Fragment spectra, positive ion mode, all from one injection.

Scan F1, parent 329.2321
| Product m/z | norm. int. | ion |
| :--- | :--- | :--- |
| 67.054 | 184 | C5H7+ |
| 69.070 | 224 | C5H9+ |
| 71.086 | 129 | C5H11+ |
| 79.054 | 173 | C6H7+ |
| 81.070 | 261 | C6H9+ |
| 83.086 | 330 | C6H11+ |
| 85.101 | 196 | C6H13+ |
| 93.070 | 379 | C7H9+ |
| 95.086 | 999 | C7H11+ |
| 99.080 | 157 | C6H11O+ |
| 100.076 | 131 |  |
| 109.101 | 185 | C8H13+ |
| 111.080 | 167 | C7H11O+ |
| 113.096 | 584 | C7H13O+ |
| 121.101 | 548 |  |
| 135.117 | 121 | C10H15+ |
| 139.112 | 384 | C9H15O+ |
| 157.086 | 109 | C8H13O3+ |
| 157.122 | 549 | C9H17O2+ |
| 175.097 | 256 | C8H15O4+ |
| 275.201 | 204 | C18H27O2+ (loss of 3 H2O) |
| 293.212 | 591 | C18H29O3+ (loss of 2 H2O) |
-> Ion C18H33O5+, likely [M+H]+ of C18H32O5; structure open. Confidence 0.79. Eluted at 5.0 min.

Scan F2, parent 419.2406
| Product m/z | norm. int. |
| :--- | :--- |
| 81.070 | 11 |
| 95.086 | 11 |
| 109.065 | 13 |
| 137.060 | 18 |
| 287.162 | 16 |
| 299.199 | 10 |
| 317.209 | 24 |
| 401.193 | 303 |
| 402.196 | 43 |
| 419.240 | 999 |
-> Tentative composition C22H36NaO6+. Eluted at 5.0 min.

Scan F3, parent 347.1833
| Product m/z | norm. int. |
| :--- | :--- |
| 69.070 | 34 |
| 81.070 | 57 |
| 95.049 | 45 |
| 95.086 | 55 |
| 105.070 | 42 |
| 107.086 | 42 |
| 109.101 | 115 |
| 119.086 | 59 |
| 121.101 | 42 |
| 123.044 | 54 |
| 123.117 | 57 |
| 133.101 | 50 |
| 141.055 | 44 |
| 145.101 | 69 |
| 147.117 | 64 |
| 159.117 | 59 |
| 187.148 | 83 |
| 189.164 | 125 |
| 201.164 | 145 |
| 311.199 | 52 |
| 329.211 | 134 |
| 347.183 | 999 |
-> By mass alone: 159.117 C12H15+, 147.117 C11H15+, 145.101 C11H13+, 141.055 C7H9O3+, 123.117 C9H15+, 123.044 C7H7O2+, 119.086 C9H11+, 109.101 C8H13+, 107.086 C8H11+, 105.070 C8H9+, 95.086 C7H11+, 95.049 C6H7O+, 81.070 C6H9+, 69.070 C5H9+. Eluted at 5.0 min.

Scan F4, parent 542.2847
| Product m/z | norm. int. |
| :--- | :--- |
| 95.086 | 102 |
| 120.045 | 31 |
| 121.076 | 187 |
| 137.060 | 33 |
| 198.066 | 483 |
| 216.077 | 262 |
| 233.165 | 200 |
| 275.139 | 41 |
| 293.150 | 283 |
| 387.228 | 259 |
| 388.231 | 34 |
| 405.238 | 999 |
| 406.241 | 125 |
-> By mass alone: 121.076 C7H9N2+, 95.086 C7H11+. Eluted at 4.8 min.

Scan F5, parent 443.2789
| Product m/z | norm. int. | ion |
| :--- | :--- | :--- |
| 85.067 | 70 |  |
| 86.099 | 74 |  |
| 109.067 | 74 |  |
| 113.062 | 68 |  |
| 121.068 | 71 |  |
| 123.083 | 79 |  |
| 139.115 | 67 |  |
| 145.104 | 67 |  |
| 173.099 | 66 |  |
| 173.120 | 72 |  |
| 217.159 | 90 | C15H21O+ |
| 227.143 | 61 | C16H19O+ |
| 256.230 | 129 |  |
| 283.169 | 190 | C19H23O2+ |
| 311.200 | 278 | C21H27O2+ |
| 367.227 | 91 | C24H31O3+ (loss of C3H8O2) |
| 389.247 | 176 | C27H33O2+ (loss of 3 H2O) |
| 407.258 | 999 | C27H35O3+ (loss of 2 H2O) |
| 408.262 | 187 |  |
| 425.268 | 543 | C27H37O4+ (loss of H2O) |
| 426.273 | 89 |  |
| 443.279 | 437 | C27H39O5+ (precursor) |
-> Ion C27H39O5+, likely [M+H]+ of C27H38O5; structure open. This scan alone may not settle the call. Confidence 0.78. Eluted at 4.9 min.

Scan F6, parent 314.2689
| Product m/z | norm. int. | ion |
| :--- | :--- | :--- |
| 67.054 | 89 | C5H7+ |
| 71.086 | 89 | C5H11+ |
| 81.070 | 97 | C6H9+ |
| 93.070 | 67 | C7H9+ |
| 95.086 | 177 | C7H11+ |
| 97.101 | 117 | C7H13+ |
| 99.081 | 96 | C6H11O+ |
| 107.086 | 66 | C8H11+ |
| 109.101 | 94 | C8H13+ |
| 125.096 | 65 | C8H13O+ |
| 135.117 | 59 | C10H15+ |
| 140.107 | 279 | C8H14NO+ |
| 141.127 | 153 | C9H17O+ |
| 142.159 | 72 | C9H20N+ |
| 158.118 | 999 | C8H16NO2+ |
| 169.122 | 66 | C10H17O2+ |
| 189.112 | 63 |  |
| 277.216 | 161 |  |
| 278.220 | 68 |  |
| 295.227 | 219 |  |
| 296.230 | 84 |  |
| 314.269 | 81 | C18H36NO3+ (precursor) |
-> Ion C18H36NO3+, likely [M+H]+ of C18H35NO3; structure open. Confidence 0.76. Eluted at 5.0 min.

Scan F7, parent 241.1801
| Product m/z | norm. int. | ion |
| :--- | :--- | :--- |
| 67.054 | 297 | C5H7+ |
| 81.070 | 496 | C6H9+ |
| 93.070 | 371 | C7H9+ |
| 95.086 | 609 | C7H11+ |
| 107.086 | 344 | C8H11+ |
| 109.101 | 415 | C8H13+ |
| 121.065 | 203 | C8H9O+ |
| 121.101 | 352 |  |
| 131.086 | 270 | C10H11+ |
| 135.080 | 215 |  |
| 145.101 | 276 | C11H13+ (loss of C3H12O3) |
| 153.091 | 212 | C9H13O2+ (loss of C5H12O) |
| 161.133 | 199 | C12H17+ (loss of C2H8O3) |
| 163.148 | 482 | C12H19+ (loss of C2H6O3) |
| 187.148 | 923 | C14H19+ (loss of 3 H2O) |
| 198.113 | 219 |  |
| 199.116 | 999 |  |
| 200.118 | 199 |  |
| 205.159 | 493 | C14H21O+ (loss of 2 H2O) |
| 223.113 | 204 |  |
| 223.169 | 404 | C14H23O2+ (loss of H2O) |
| 224.071 | 287 |  |
-> Ion formula C14H25O3+; adduct and structure open. Confidence 0.96. Eluted at 4.9 min.

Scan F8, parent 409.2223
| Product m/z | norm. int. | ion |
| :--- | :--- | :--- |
| 81.070 | 316 | C6H9+ |
| 85.029 | 999 | C4H5O2+ |
| 93.070 | 325 | C7H9+ |
| 95.049 | 339 | C6H7O+ |
| 95.086 | 349 | C7H11+ |
| 97.040 | 401 |  |
| 107.086 | 332 | C8H11+ |
| 109.065 | 308 | C7H9O+ |
| 109.101 | 373 | C8H13+ |
| 111.044 | 337 | C6H7O2+ |
| 114.055 | 973 |  |
| 119.086 | 499 | C9H11+ |
| 127.075 | 406 | C7H11O2+ |
| 133.101 | 504 |  |
| 147.117 | 381 | C11H15+ |
| 157.050 | 361 | C7H9O4+ |
| 159.117 | 336 | C12H15+ |
| 221.154 | 529 | C14H21O2+ |
| 229.159 | 382 | C16H21O+ |
| 313.180 | 335 | C20H25O3+ (loss of C2H8O4) |
| 391.260 | 310 |  |
| 409.219 | 506 | C22H33O7+ (precursor) |
-> Ion C22H33O7+, likely [M+H]+ of C22H32O7; structure open. Confidence 0.74. Eluted at 4.9 min.

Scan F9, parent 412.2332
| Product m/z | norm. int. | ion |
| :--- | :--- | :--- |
| 71.086 | 84 | C5H11+ |
| 81.070 | 64 | C6H9+ |
| 85.028 | 66 | C4H5O2+ |
| 95.086 | 76 | C7H11+ |
| 99.081 | 109 | C6H11O+ |
| 109.101 | 91 | C8H13+ |
| 125.096 | 64 | C8H13O+ |
| 145.101 | 71 | C11H13+ |
| 151.112 | 502 | C10H15O+ |
| 159.117 | 86 | C12H15+ |
| 177.128 | 139 | C12H17O+ |
| 201.164 | 78 | C15H21+ |
| 260.128 | 72 |  |
| 275.201 | 115 | C18H27O2+ |
| 293.211 | 999 | C18H29O3+ |
| 294.215 | 128 |  |
| 348.217 | 102 | C20H30NO4+ (loss of CH2O2 + H2O) |
| 358.201 | 162 | C21H28NO4+ (loss of 3 H2O) |
| 359.183 | 94 |  |
| 376.212 | 198 | C21H30NO5+ (loss of 2 H2O) |
| 377.189 | 69 |  |
| 393.228 | 77 |  |
-> Ion C21H34NO7+, likely [M+NH4]+ of C21H30O7; structure open. This scan alone may not settle the call. Confidence 0.91. Eluted at 5.0 min.

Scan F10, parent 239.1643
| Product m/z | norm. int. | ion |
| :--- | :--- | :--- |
| 81.070 | 173 | C6H9+ |
| 93.070 | 104 | C7H9+ |
| 95.086 | 89 | C7H11+ |
| 105.070 | 90 | C8H9+ |
| 119.086 | 133 | C9H11+ |
| 121.065 | 90 | C8H9O+ |
| 121.101 | 100 |  |
| 133.101 | 89 |  |
| 139.075 | 119 | C8H11O2+ |
| 145.101 | 306 | C11H13+ (loss of C3H10O3) |
| 153.091 | 113 | C9H13O2+ (loss of C5H10O) |
| 159.117 | 120 | C12H15+ (loss of C2H8O3) |
| 161.133 | 331 | C12H17+ (loss of C2H6O3) |
| 163.112 | 133 | C11H15O+ (loss of C3H8O2) |
| 175.148 | 119 | C13H19+ (loss of CH2O2 + H2O) |
| 178.123 | 99 |  |
| 179.143 | 86 | C12H19O+ (loss of C2H4O2) |
| 185.133 | 458 | C14H17+ (loss of 3 H2O) |
| 198.113 | 999 |  |
| 203.143 | 333 | C14H19O+ (loss of 2 H2O) |
| 221.154 | 261 | C14H21O2+ (loss of H2O) |
| 239.163 | 95 | C14H23O3+ (precursor) |
-> Ion formula C14H23O3+; adduct and structure open. Confidence 1.00. Eluted at 4.9 min.

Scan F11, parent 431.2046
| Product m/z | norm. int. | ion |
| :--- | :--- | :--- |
| 67.054 | 56 | C5H7+ |
| 81.070 | 76 | C6H9+ |
| 85.065 | 44 | C5H9O+ |
| 88.039 | 62 |  |
| 93.070 | 42 | C7H9+ |
| 95.086 | 81 | C7H11+ |
| 99.081 | 42 | C6H11O+ |
| 107.086 | 40 | C8H11+ |
| 109.101 | 65 | C8H13+ |
| 133.101 | 40 |  |
| 134.045 | 165 |  |
| 136.062 | 72 |  |
| 137.046 | 152 |  |
| 139.112 | 67 | C9H15O+ |
| 147.117 | 43 | C11H15+ |
| 151.112 | 53 | C10H15O+ |
| 173.117 | 69 | C9H17O3+ |
| 176.071 | 44 |  |
| 293.211 | 110 | C18H29O3+ |
| 399.178 | 210 | C21H28NaO6+ (loss of CH4O) |
| 413.193 | 85 | C22H30NaO6+ (loss of H2O) |
| 431.203 | 999 | C22H32NaO7+ (precursor) |
-> Tentative composition C22H32NaO7+. Confidence 0.72. Eluted at 5.0 min.

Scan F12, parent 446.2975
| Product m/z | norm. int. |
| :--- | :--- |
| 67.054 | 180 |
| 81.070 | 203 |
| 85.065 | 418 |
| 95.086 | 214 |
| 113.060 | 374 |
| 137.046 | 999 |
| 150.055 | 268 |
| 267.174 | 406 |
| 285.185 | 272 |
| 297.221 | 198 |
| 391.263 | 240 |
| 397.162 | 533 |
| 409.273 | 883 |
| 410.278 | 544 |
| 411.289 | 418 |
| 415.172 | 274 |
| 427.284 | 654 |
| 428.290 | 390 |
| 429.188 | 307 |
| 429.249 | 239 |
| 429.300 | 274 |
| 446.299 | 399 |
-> Ion C27H41O5+, likely [M+H]+ of C27H40O5; structure open. What was isolated is the M+1 isotope of that ion. Confidence 0.77. Eluted at 5.0 min.

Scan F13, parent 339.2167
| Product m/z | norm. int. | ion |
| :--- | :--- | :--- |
| 62.060 | 960 |  |
| 67.054 | 223 | C5H7+ |
| 71.086 | 199 | C5H11+ |
| 81.070 | 484 | C6H9+ |
| 93.070 | 215 | C7H9+ |
| 95.086 | 231 | C7H11+ |
| 99.081 | 210 | C6H11O+ |
| 107.086 | 163 | C8H11+ |
| 109.065 | 452 | C7H9O+ |
| 109.101 | 151 | C8H13+ |
| 119.086 | 183 | C9H11+ |
| 133.101 | 325 |  |
| 135.117 | 209 | C10H15+ |
| 137.060 | 999 | C8H9O2+ |
| 151.112 | 155 | C10H15O+ |
| 161.096 | 204 | C11H13O+ |
| 233.081 | 218 |  |
| 238.180 | 386 |  |
| 271.170 | 161 | C18H23O2+ (loss of CH8O3) |
| 320.258 | 428 |  |
| 321.206 | 265 | C19H29O4+ (loss of H2O) |
| 322.274 | 285 |  |
-> Ion C19H31O5+, likely [M+H]+ of C19H30O5; structure open. Confidence 0.84. Eluted at 5.0 min.

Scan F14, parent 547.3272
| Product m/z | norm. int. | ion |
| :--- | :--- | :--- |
| 81.070 | 137 | C6H9+ |
| 85.028 | 124 | C4H5O2+ |
| 93.070 | 110 | C7H9+ |
| 95.086 | 188 | C7H11+ |
| 107.086 | 168 | C8H11+ |
| 109.101 | 137 | C8H13+ |
| 119.086 | 113 | C9H11+ |
| 121.101 | 149 |  |
| 133.101 | 98 |  |
| 135.117 | 167 | C10H15+ |
| 147.117 | 147 | C11H15+ |
| 149.133 | 107 | C11H17+ |
| 151.075 | 85 | C9H11O2+ |
| 159.117 | 93 | C12H15+ |
| 161.133 | 89 | C12H17+ |
| 163.148 | 81 | C12H19+ |
| 201.164 | 112 | C15H21+ |
| 215.180 | 113 | C16H23+ |
| 349.253 | 144 | C25H33O+ |
| 367.263 | 359 | C25H35O2+ |
| 385.274 | 999 | C25H37O3+ |
| 386.277 | 151 |  |
-> Ion C31H47O8+, likely [M+H]+ of C31H46O8; structure open. Confidence 0.85. Eluted at 4.9 min.

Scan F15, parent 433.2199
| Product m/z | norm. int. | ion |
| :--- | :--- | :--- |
| 81.070 | 54 | C6H9+ |
| 93.070 | 42 | C7H9+ |
| 95.086 | 53 | C7H11+ |
| 107.086 | 37 | C8H11+ |
| 109.065 | 41 | C7H9O+ |
| 109.101 | 46 | C8H13+ |
| 118.050 | 49 |  |
| 119.086 | 38 | C9H11+ |
| 137.046 | 40 |  |
| 137.060 | 36 | C8H9O2+ |
| 139.112 | 36 | C9H15O+ |
| 145.101 | 38 | C11H13+ |
| 159.117 | 34 | C12H15+ |
| 173.117 | 34 | C9H17O3+ |
| 293.212 | 42 | C18H29O3+ |
| 383.183 | 77 |  |
| 397.199 | 316 |  |
| 398.201 | 51 |  |
| 401.194 | 147 | C21H30NaO6+ (loss of CH4O) |
| 415.211 | 342 |  |
| 416.211 | 49 |  |
| 433.220 | 999 | C22H34NaO7+ (precursor) |
-> Ion C22H34NaO7+, likely [M+Na]+ of C22H34O7; structure open. Confidence 0.90. Eluted at 4.9 min.

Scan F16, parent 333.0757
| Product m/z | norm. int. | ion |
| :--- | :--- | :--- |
| 130.065 | 5 |  |
| 273.055 | 44 |  |
| 287.070 | 23 | C19H11O3+ (loss of CH2O2) |
| 291.065 | 31 | C18H11O4+ (loss of C2H2O) |
| 304.073 | 48 | C19H12O4+• |
| 305.080 | 18 |  |
| 315.065 | 49 | C20H11O4+ (loss of H2O) |
| 315.194 | 7 |  |
| 316.071 | 11 |  |
| 333.076 | 999 | C20H13O5+ (precursor) |
-> Tentative composition C20H13O5+. Confidence 0.85. Eluted at 5.0 min.
Candidates for C20H12O5 [M+H]+, with the chance of each: Truncatone C, O=C1CCC(O)=c2c1c1c3ccc(O)c4c(O)ccc(c-1cc2=O)c34 0.17 | 1,4,9-trihydroxy-1,2-dihydroperylene-3,10-dione, O=c1ccc2c3c(c4ccc(O)c5c(=O)ccc2c45)C(O)CC(O)=c13 0.09 | O=C1CC2(O)C(=C3C=CC(=O)c4c(O)ccc2c43)c2cccc(O)c21 0.04 | none of these 0.70

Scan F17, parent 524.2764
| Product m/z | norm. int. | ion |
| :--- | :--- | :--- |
| 69.045 | 62 | C3H5N2+ |
| 95.086 | 75 | C7H11+ |
| 121.076 | 105 | C7H9N2+ |
| 137.060 | 33 |  |
| 144.081 | 34 |  |
| 174.055 | 61 | C10H8NO2+ |
| 198.066 | 195 | C11H8N3O+ |
| 216.077 | 166 | C11H10N3O2+ |
| 268.133 | 128 | C17H18NO2+ |
| 275.139 | 476 | C15H19N2O3+ |
| 276.142 | 36 |  |
| 286.144 | 999 | C17H20NO3+ |
| 287.147 | 75 |  |
| 318.131 | 42 |  |
| 354.181 | 531 | C20H24N3O3+ |
| 355.185 | 52 |  |
| 387.228 | 80 | C22H31N2O4+ |
| 524.274 | 429 | C29H38N3O6+ (precursor) |
-> Tentative composition C29H38N3O6+. Confidence 0.60. Eluted at 5.0 min.

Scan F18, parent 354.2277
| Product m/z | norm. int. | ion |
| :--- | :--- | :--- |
| 67.054 | 62 | C5H7+ |
| 71.086 | 156 | C5H11+ |
| 81.070 | 76 | C6H9+ |
| 93.070 | 52 | C7H9+ |
| 95.049 | 40 | C6H7O+ |
| 95.086 | 88 | C7H11+ |
| 99.080 | 168 | C6H11O+ |
| 107.086 | 36 |  |
| 109.101 | 60 | C8H13+ |
| 119.086 | 41 | C9H11+ |
| 121.101 | 36 |  |
| 133.101 | 40 |  |
| 139.112 | 45 | C9H15O+ |
| 141.091 | 36 |  |
| 151.112 | 871 | C10H15O+ |
| 152.115 | 49 |  |
| 159.117 | 62 | C12H15+ |
| 161.096 | 37 |  |
| 177.127 | 160 | C12H17O+ |
| 275.201 | 125 | C18H27O2+ (loss of CH5NO3) |
| 293.211 | 999 | C18H29O3+ (loss of CH3NO2) |
| 294.214 | 119 |  |
-> Tentative composition C19H32NO5+. Confidence 0.77. Eluted at 4.9 min.

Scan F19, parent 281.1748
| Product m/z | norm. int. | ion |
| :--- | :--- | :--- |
| 67.054 | 178 | C5H7+ |
| 81.070 | 224 | C6H9+ |
| 93.070 | 153 | C7H9+ |
| 95.086 | 182 | C7H11+ |
| 107.086 | 161 | C8H11+ |
| 109.101 | 648 | C8H13+ |
| 119.086 | 167 | C9H11+ |
| 121.101 | 136 |  |
| 131.086 | 109 | C10H11+ |
| 133.101 | 158 |  |
| 135.117 | 115 | C10H15+ |
| 144.045 | 429 |  |
| 145.101 | 141 | C11H13+ |
| 161.133 | 116 | C12H17+ |
| 185.133 | 115 | C14H17+ (loss of C2H8O4) |
| 219.092 | 226 |  |
| 245.154 | 219 | C16H21O2+ (loss of 2 H2O) |
| 263.082 | 999 |  |
| 263.165 | 162 | C16H23O3+ (loss of H2O) |
| 263.201 | 152 |  |
| 264.104 | 538 |  |
| 281.176 | 106 | C16H25O4+ (precursor) |
-> Ion formula C16H25O4+; adduct and structure open. Confidence 1.00. Eluted at 4.9 min.
Candidates for C16H24O4 [M+H]+, with the chance of each: CC1CCCC=CC2CC(O)CC2C(O)C=CC(=O)O1 0.11 | none of these 0.89

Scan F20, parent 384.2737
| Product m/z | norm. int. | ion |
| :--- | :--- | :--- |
| 56.050 | 239 |  |
| 70.065 | 222 |  |
| 71.086 | 345 | C5H11+ |
| 81.070 | 256 | C6H9+ |
| 93.070 | 211 | C7H9+ |
| 95.086 | 260 | C7H11+ |
| 99.081 | 410 | C6H11O+ |
| 109.065 | 264 | C7H9O+ |
| 109.101 | 212 | C8H13+ |
| 119.086 | 210 | C9H11+ |
| 137.060 | 648 | C8H9O2+ |
| 139.112 | 290 | C9H15O+ |
| 154.123 | 360 | C9H16NO+ |
| 161.096 | 251 | C11H13O+ |
| 173.118 | 268 | C9H17O3+ |
| 224.165 | 354 | C13H22NO2+ |
| 293.211 | 942 | C18H29O3+ (loss of C3H9NO2) |
| 304.227 | 345 | C19H30NO2+ (loss of C2H8O3) |
| 321.206 | 999 | C19H29O4+ (loss of C2H9NO) |
| 322.239 | 808 | C19H32NO3+ (loss of C2H6O2) |
| 348.217 | 237 |  |
| 366.229 | 254 |  |
-> Ion formula C21H38NO5+; adduct and structure open. This scan alone may not settle the call. Confidence 0.93. Eluted at 4.9 min.

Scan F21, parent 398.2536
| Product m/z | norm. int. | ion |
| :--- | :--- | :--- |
| 81.070 | 339 | C6H9+ |
| 93.070 | 349 | C7H9+ |
| 95.086 | 515 | C7H11+ |
| 107.086 | 368 | C8H11+ |
| 109.101 | 379 | C8H13+ |
| 119.086 | 431 | C9H11+ |
| 121.101 | 371 |  |
| 133.101 | 430 |  |
| 145.101 | 350 | C11H13+ |
| 147.117 | 317 | C11H15+ |
| 151.112 | 999 | C10H15O+ |
| 159.117 | 584 | C12H15+ |
| 175.148 | 338 | C13H19+ |
| 177.127 | 599 | C12H17O+ |
| 203.143 | 400 | C14H19O+ |
| 221.154 | 521 | C14H21O2+ |
| 229.159 | 560 |  |
| 245.151 | 349 |  |
| 247.169 | 626 | C16H23O2+ |
| 275.201 | 375 | C18H27O2+ |
| 293.211 | 920 | C18H29O3+ |
| 361.238 | 402 |  |
-> Tentative composition C21H36NO6+. This scan alone may not settle the call. Confidence 0.75. Eluted at 5.0 min.

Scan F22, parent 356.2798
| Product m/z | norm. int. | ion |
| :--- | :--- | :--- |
| 62.060 | 593 | C2H8NO+ |
| 67.054 | 173 | C5H7+ |
| 81.070 | 350 | C6H9+ |
| 93.070 | 161 | C7H9+ |
| 95.086 | 240 | C7H11+ |
| 99.081 | 102 | C6H11O+ |
| 107.086 | 143 | C8H11+ |
| 109.101 | 163 | C8H13+ |
| 119.086 | 113 | C9H11+ |
| 121.101 | 168 |  |
| 123.117 | 124 | C9H15+ |
| 135.117 | 107 | C10H15+ |
| 145.101 | 105 | C11H13+ |
| 151.112 | 241 | C10H15O+ |
| 152.115 | 245 |  |
| 177.052 | 111 |  |
| 186.185 | 111 | C11H24NO+ |
| 203.105 | 104 |  |
| 238.180 | 999 | C14H24NO2+ |
| 294.214 | 559 |  |
| 295.217 | 136 |  |
| 320.259 | 171 | C20H34NO2+ (loss of 2 H2O) |
-> Ion C20H38NO4+, likely [M+H]+ of C20H37NO4; structure open. Confidence 0.75. Eluted at 5.0 min.

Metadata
Source: Alternaria
MS platform: Q Exactive
This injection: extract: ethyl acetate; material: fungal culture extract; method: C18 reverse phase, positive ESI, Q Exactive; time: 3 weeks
Data set: Chemical and Genetic Fungal Diversity
Accession: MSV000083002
